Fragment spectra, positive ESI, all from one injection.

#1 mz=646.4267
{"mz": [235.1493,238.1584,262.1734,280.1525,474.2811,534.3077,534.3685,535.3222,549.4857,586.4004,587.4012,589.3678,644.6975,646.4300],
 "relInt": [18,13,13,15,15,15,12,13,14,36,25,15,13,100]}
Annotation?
Precursor loses C2H4O2 to 586.4004. tR 9.6 min.

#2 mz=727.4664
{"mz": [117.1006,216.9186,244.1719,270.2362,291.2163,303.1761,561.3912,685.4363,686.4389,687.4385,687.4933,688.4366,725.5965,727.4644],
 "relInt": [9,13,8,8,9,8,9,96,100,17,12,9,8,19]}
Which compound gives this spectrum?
Ion formula probably C42H55N12+. tR 12.9 min.

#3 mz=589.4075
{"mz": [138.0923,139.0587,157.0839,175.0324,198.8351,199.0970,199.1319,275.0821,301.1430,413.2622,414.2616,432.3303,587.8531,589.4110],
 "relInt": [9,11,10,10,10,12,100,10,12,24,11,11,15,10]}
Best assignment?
By mass alone: 138.0923 C8H12NO+. tR 9.9 min.

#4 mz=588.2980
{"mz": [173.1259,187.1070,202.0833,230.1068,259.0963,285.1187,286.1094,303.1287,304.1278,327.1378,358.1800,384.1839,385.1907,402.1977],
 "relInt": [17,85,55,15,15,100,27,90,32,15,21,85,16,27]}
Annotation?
C24H42N7O10+; most likely C24H41N7O10 as [M+H]+. No structure assigned. Likely class: Carboxylic acids and derivatives. A better scan would help confirm this. Estimated probability 0.89. tR 2.7 min.

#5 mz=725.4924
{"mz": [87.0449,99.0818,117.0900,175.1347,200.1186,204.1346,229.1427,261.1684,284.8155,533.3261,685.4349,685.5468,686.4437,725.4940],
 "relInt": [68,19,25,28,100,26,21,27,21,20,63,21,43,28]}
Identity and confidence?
By mass alone: 87.0449 C4H7O2+. tR 10.0 min.

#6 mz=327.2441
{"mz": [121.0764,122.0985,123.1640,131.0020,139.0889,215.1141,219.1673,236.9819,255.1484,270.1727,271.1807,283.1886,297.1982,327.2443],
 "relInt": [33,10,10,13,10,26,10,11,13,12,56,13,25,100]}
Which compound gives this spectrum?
Precursor loses C4H8 to 271.1807. Ion formula probably C21H31N2O+. tR 7.2 min.

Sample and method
Organism listed for the study: Homo sapiens
Acquired on: maXis
Preparation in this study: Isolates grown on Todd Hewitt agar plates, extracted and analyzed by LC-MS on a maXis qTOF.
Medium: Todd Hewitt agar
Material: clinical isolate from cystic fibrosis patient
Data set: CF Strains Todd Hewitt Agar
